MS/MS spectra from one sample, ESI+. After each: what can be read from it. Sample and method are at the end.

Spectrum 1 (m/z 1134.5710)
75.044 (4), 83.050 (16, C5H7O+), 85.029 (100, C4H5O2+), 95.086 (5, C7H11+), 97.029 (8, C5H5O2+), 107.086 (5, C8H11+), 109.101 (6, C8H13+), 111.044 (11, C6H7O2+), 119.086 (4, C9H11+), 121.101 (6, C9H13+), 127.039 (12, C6H7O3+), 129.055 (47, C6H9O3+), 133.102 (5, C10H13+), 141.018 (4, C6H5O4+), 145.049 (8, C6H9O4+), 147.065 (12, C6H11O4+), 147.117 (3), 149.133 (3), 175.149 (5, C13H19+), 177.164 (9, C13H21+), 187.148 (5, C14H19+), 189.164 (6, C14H21+), 201.164 (9, C15H21+), 227.179 (4, C17H23+), 239.179 (5, C18H23+), 241.196 (6, C18H25+), 255.084 (4), 259.169 (6, C17H23O2+), 285.185 (8, C19H25O2+), 299.202 (4), 309.118 (5, C12H21O9+), 389.321 (11, C29H41+), 391.335 (4), 407.335 (4), 435.326 (48, C30H43O2+), 453.338 (13, C30H45O3+)
Annotation?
Likely formula C54H84O24 ([M+NH4]+, ion C54H88NO24+). RT 228 s.

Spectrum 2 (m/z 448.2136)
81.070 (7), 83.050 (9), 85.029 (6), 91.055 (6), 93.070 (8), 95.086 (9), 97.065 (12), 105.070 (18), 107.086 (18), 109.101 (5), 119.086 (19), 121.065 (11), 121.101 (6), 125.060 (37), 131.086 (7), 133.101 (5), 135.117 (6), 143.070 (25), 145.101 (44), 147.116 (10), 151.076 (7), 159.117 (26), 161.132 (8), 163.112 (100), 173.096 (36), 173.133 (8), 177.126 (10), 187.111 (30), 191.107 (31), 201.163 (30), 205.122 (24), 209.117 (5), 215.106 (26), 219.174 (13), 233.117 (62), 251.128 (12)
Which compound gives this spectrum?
Low-mass fragments fit 173.133 C13H17+, 163.112 C11H15O+, 161.132 C12H17+, 159.117 C12H15+, 145.101 C11H13+, 143.070 C7H11O3+, 135.117 C10H15+, 133.101 C10H13+, 131.086 C10H11+, 125.060 C7H9O2+, 121.101 C9H13+, 121.065 C8H9O+, 119.086 C9H11+, 109.101 C8H13+, 107.086 C8H11+, 105.070 C8H9+, 97.065 C6H9O+, 95.086 C7H11+, 93.070 C7H9+, 91.055 C7H7+, 85.029 C4H5O2+, 83.050 C5H7O+, 81.070 C6H9+. RT 216 s.

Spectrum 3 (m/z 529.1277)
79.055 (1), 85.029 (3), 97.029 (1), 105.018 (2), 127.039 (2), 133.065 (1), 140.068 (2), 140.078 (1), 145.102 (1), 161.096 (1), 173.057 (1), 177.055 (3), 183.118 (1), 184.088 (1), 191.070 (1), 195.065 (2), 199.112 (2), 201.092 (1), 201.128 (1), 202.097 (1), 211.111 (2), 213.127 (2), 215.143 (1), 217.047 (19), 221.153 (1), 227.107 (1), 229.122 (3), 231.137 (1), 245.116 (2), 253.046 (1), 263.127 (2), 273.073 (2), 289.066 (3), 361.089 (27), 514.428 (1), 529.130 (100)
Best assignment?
Low-mass fragments fit 105.018 C3H5O4+, 85.029 C4H5O2+. RT 200 s.

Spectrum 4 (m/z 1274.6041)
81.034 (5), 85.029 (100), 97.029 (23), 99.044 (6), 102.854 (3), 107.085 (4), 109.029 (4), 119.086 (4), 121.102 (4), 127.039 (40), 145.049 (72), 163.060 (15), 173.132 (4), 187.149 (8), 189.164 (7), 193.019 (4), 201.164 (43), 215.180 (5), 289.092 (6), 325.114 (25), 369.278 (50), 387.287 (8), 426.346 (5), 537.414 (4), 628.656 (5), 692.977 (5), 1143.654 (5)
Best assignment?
Low-mass fragments fit 163.060 C6H11O5+, 127.039 C6H7O3+, 99.044 C5H7O2+, 97.029 C5H5O2+, 85.029 C4H5O2+, 81.034 C5H5O+. RT 209 s.

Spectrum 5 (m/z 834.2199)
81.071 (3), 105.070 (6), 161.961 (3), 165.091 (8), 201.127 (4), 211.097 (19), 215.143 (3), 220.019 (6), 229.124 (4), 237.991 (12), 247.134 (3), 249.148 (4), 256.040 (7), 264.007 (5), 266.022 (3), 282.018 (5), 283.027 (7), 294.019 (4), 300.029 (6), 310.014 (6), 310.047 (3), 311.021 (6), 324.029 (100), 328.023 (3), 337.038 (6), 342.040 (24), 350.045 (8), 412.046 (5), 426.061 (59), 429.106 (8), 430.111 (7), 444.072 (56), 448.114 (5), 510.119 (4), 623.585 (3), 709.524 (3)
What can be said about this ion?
Low-mass fragments fit 165.091 C10H13O2+, 105.070 C8H9+. RT 195 s.

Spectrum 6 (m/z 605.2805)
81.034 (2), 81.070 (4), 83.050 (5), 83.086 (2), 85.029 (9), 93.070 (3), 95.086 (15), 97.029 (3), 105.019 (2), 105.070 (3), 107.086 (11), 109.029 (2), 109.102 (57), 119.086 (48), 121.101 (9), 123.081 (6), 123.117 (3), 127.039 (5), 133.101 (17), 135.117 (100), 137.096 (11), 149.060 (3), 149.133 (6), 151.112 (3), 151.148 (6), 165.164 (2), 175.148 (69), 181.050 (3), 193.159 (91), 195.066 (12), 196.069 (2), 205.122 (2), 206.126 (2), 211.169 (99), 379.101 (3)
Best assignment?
Candidate ion formulas, none certain: C28H45O14+, score 0.86. If right, neutral C28H44O14, [M+H]+. If C28H45O14+: main product ions: 211.169 C13H23O2+, 195.066 C10H11O4+, 193.159 C13H21O+, 175.148 C13H19+, 151.148 C11H19+, 149.133 C11H17+, 137.096 C9H13O+, 135.117 C10H15+, 133.101 C10H13+, 127.039 C6H7O3+, 123.081 C8H11O+, 121.101 C9H13+, 119.086 C9H11+, 109.102 C8H13+, 107.086 C8H11+, 95.086 C7H11+, 85.029 C4H5O2+, 83.050 C5H7O+, 81.070 C6H9+. RT 219 s.

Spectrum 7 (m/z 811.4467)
83.050 (19, C5H7O+), 85.029 (100, C4H5O2+), 95.050 (16, C6H7O+), 95.086 (28, C7H11+), 107.086 (15, C8H11+), 111.044 (17, C6H7O2+), 119.086 (20, C9H11+), 121.101 (14, C9H13+), 129.055 (36, C6H9O3+), 133.101 (18, C10H13+), 145.101 (28, C11H13+), 147.065 (12, C6H11O4+), 147.117 (13, C11H15+), 157.101 (13, C12H13+), 159.117 (24, C12H15+), 161.132 (11, C12H17+), 171.117 (16, C13H15+), 173.133 (22, C13H17+), 175.148 (19, C13H19+), 185.133 (15, C14H17+), 187.148 (79, C14H19+), 189.127 (19, C13H17O+), 199.148 (22, C15H19+), 201.164 (45, C15H21+), 203.143 (67, C14H19O+), 205.159 (18, C14H21O+), 213.164 (16, C16H21+), 217.159 (16, C15H21O+), 231.174 (18, C16H23O+), 403.300 (14, C29H39O+), 405.316 (15, C29H41O+), 421.310 (19, C29H41O2+), 423.327 (14, C29H43O2+), 449.304 (19), 467.315 (20, C30H43O4+), 485.325 (14, C30H45O5+)
Best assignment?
Likely formula C42H66O15 ([M+H]+, ion C42H67O15+). Likely class: Prenol lipids. RT 231 s.

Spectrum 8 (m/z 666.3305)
81.034 (19, C5H5O+), 85.029 (80, C4H5O2+), 87.008 (26, C3H3O3+), 93.070 (12, C7H9+), 95.086 (15, C7H11+), 97.029 (32, C5H5O2+), 99.045 (15, C5H7O2+), 105.019 (71, C3H5O4+), 109.029 (46, C6H5O2+), 109.102 (12, C8H13+), 111.044 (11, C6H7O2+), 119.086 (15, C9H11+), 121.101 (9, C9H13+), 127.039 (95, C6H7O3+), 135.117 (12, C10H15+), 137.096 (13, C9H13O+), 145.050 (25, C6H9O4+), 147.117 (13, C11H15+), 149.133 (8, C11H17+), 159.029 (8, C6H7O5+), 159.117 (10, C12H15+), 161.133 (9, C12H17+), 163.076 (8, C10H11O2+), 177.127 (64, C12H17O+), 187.148 (14, C14H19+), 195.138 (100, C12H19O2+), 201.163 (13, C15H21+), 203.179 (30, C15H23+), 205.123 (8, C13H17O2+), 209.154 (12, C13H21O2+), 213.040 (13, C9H9O6+), 223.132 (28, C13H19O3+), 231.050 (35, C9H11O7+), 237.148 (30, C14H21O3+), 241.143 (24, C13H21O4+), 255.159 (24, C14H23O4+)
What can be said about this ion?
Likely formula C30H48O15 ([M+NH4]+, ion C30H52NO15+). This scan alone may not settle the call. RT 224 s.

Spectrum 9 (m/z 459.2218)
81.070 (7, C6H9+), 83.050 (3), 83.086 (3), 85.029 (5, C4H5O2+), 93.070 (4), 95.086 (19, C7H11+), 97.029 (3), 99.081 (3), 105.070 (4, C8H9+), 107.086 (13, C8H11+), 109.029 (2), 109.065 (3), 109.101 (67, C8H13+), 111.081 (2), 119.086 (38, C9H11+), 121.101 (11, C9H13+), 123.081 (8, C8H11O+), 123.117 (4, C9H15+), 127.039 (4), 133.101 (24, C10H13+), 135.117 (100, C10H15+), 137.096 (14, C9H13O+), 149.132 (7, C11H17+), 151.112 (5, C10H15O+), 151.148 (9, C11H19+), 153.128 (3), 163.039 (2), 165.164 (5, C12H21+), 175.148 (64, C13H19+), 193.159 (59, C13H21O+), 211.169 (74, C13H23O2+), 322.084 (2), 381.097 (5)
Identity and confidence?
[M+H]+ of C22H34O10; a weak lead is CC1=CC(=O)CC(C)(C)C1CCC(C)OC1OC(COC(=O)CC(=O)O)C(O)C(O)C1O or something close to it. Likely class: Fatty Acyls. RT 226 s.
Ranked candidates for C22H34O10 [M+H]+: 69% CC1=CC(=O)CC(C)(C)C1CCC(C)OC1OC(COC(=O)CC(=O)O)C(O)C(O)C1O | 31% other

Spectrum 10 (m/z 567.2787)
83.050 (1), 85.029 (2, C4H5O2+), 91.947 (1), 95.087 (1), 105.071 (2, C8H9+), 107.086 (1), 119.086 (1), 127.039 (1), 129.055 (1), 130.059 (1), 133.065 (2, C9H9O+), 134.068 (1), 149.097 (1), 151.076 (1), 155.071 (2, C8H11O3+), 163.076 (2, C10H11O2+), 177.055 (2, C10H9O3+), 181.049 (34, C9H9O4+), 187.149 (2, C14H19+), 189.129 (3), 195.065 (18, C10H11O4+), 196.068 (9), 197.070 (4), 199.061 (2, C9H11O5+), 199.098 (1), 207.139 (2, C13H19O2+), 266.184 (2), 283.189 (1), 284.195 (1), 325.093 (2, C15H17O8+), 338.112 (1), 345.114 (1), 369.131 (1), 370.140 (1), 421.222 (3), 567.279 (100, C27H44NaO11+ (precursor))
Annotation?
Likely formula C27H44O11 ([M+Na]+, ion C27H44NaO11+). Another ion of the same compound would help confirm this. RT 228 s.

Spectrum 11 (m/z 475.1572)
81.034 (4), 81.070 (5, C6H9+), 85.029 (16, C4H5O2+), 87.008 (4, C3H3O3+), 93.070 (4), 95.086 (10, C7H11+), 97.029 (8, C5H5O2+), 99.044 (4, C5H7O2+), 99.081 (7, C6H11O+), 105.019 (7, C3H5O4+), 107.086 (13, C8H11+), 109.029 (9, C6H5O2+), 109.065 (4), 109.101 (5, C8H13+), 121.065 (8, C8H9O+), 121.101 (13, C9H13+), 123.081 (7, C8H11O+), 127.039 (14, C6H7O3+), 131.086 (5, C10H11+), 133.101 (8, C10H13+), 135.080 (7, C9H11O+), 145.050 (4), 147.117 (4, C11H15+), 149.096 (43, C10H13O+), 149.132 (10, C11H17+), 151.112 (8, C10H15O+), 159.029 (5, C6H7O5+), 163.148 (16, C12H19+), 173.132 (15, C13H17+), 191.143 (36, C13H19O+), 199.036 (27, C10H8NaO3+), 203.068 (4), 209.153 (42, C13H21O2+), 213.054 (5), 231.063 (100, C11H12NaO4+), 249.073 (26, C11H14NaO5+)
Best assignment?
Tentatively Genipin, COC(=O)C1=COC(O)C2C(CO)=CCC12 (C11H14O5, [2M+Na]+). Likely class: Prenol lipids. Another ion of the same compound would help confirm this. RT 203 s.

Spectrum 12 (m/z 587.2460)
79.055 (3, C6H7+), 85.029 (12, C4H5O2+), 97.029 (5, C5H5O2+), 105.070 (9, C8H9+), 107.049 (5, C7H7O+), 107.086 (3, C8H11+), 119.049 (3, C8H7O+), 121.102 (3, C9H13+), 125.060 (5, C7H9O2+), 127.039 (6, C6H7O3+), 133.065 (8, C9H9O+), 147.044 (4, C9H7O2+), 151.075 (16, C9H11O2+), 165.055 (4, C9H9O3+), 165.091 (10, C10H13O2+), 173.132 (4, C13H17+), 177.055 (3, C10H9O3+), 179.070 (33, C10H11O3+), 187.148 (12, C14H19+), 193.086 (5, C11H13O3+), 195.065 (21, C10H11O4+), 197.081 (22, C10H13O4+), 199.148 (4, C15H19+), 201.164 (5, C15H21+), 211.096 (22, C11H15O4+), 213.127 (4, C15H17O+), 213.163 (10), 215.143 (6, C15H19O+), 217.048 (4, C10H10NaO4+), 225.164 (3, C17H21+), 231.137 (6, C15H19O2+), 319.079 (4, C14H16NaO7+), 323.110 (3, C14H20NaO7+), 379.100 (26, C16H20NaO9+), 405.314 (4), 587.245 (100, C29H40NaO11+ (precursor))
Best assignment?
Ion formula probably C29H40NaO11+. This scan alone may not settle the call. RT 229 s.

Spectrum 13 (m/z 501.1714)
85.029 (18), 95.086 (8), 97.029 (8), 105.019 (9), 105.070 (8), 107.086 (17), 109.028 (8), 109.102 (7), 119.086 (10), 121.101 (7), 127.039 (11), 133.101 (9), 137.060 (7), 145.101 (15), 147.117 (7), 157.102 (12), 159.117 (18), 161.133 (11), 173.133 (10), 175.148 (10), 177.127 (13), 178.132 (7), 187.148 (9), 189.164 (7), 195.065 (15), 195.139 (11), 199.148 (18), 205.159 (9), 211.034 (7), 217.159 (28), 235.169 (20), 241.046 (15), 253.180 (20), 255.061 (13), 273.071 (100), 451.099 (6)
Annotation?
Low-mass fragments fit 173.133 C13H17+, 161.133 C12H17+, 159.117 C12H15+, 157.102 C12H13+, 147.117 C11H15+, 145.101 C11H13+, 137.060 C8H9O2+, 133.101 C10H13+, 127.039 C6H7O3+, 121.101 C9H13+, 119.086 C9H11+, 109.102 C8H13+, 109.028 C6H5O2+, 107.086 C8H11+, 105.070 C8H9+, 105.019 C3H5O4+, 97.029 C5H5O2+, 95.086 C7H11+, 85.029 C4H5O2+. RT 210 s.

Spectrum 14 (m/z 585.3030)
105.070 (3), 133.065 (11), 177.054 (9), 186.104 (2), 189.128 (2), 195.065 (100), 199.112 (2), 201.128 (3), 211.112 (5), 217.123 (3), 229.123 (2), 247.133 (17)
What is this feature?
Candidate ion formulas, none certain: C31H46NaO9+, score 0.32. RT 209 s.

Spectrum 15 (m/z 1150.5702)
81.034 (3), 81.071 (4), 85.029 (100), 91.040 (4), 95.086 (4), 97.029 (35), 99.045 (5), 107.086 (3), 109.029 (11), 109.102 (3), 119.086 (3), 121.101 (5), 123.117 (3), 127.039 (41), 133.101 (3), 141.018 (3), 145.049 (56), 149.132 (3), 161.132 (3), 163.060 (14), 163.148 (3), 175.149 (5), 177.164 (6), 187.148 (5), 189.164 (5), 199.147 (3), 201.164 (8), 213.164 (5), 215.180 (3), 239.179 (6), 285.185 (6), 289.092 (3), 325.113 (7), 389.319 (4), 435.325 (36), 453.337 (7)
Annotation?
Low-mass fragments fit 127.039 C6H7O3+, 109.029 C6H5O2+, 99.045 C5H7O2+, 97.029 C5H5O2+, 85.029 C4H5O2+. RT 221 s.

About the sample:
Source: Stachytarpheta cayennensis
Instrument: Q Exactive
Run details: latitude and longitude as deposited: 21.62 N, 158.02 W; extract: methanol-water (4:1); material: plant; method: C18 reverse phase, positive mode, Q Exactive
Study: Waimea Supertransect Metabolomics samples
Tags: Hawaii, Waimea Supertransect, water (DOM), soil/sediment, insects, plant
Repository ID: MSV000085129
